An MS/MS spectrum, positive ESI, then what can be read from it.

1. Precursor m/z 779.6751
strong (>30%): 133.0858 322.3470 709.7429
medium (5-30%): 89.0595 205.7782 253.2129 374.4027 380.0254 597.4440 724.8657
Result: Fragments with one fitting formula: 89.0595 C4H9O2+. Retention 11.0 min. Collision energy 35.

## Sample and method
Organism: Homo sapiens
MS platform: Obitrap ID-X Tribrid
Method: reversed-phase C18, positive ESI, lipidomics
Clinical group: deceased body donor
Time: 834 days post-mortem
Material: tibial bone
Decomposition stage: Skeletonised
Study: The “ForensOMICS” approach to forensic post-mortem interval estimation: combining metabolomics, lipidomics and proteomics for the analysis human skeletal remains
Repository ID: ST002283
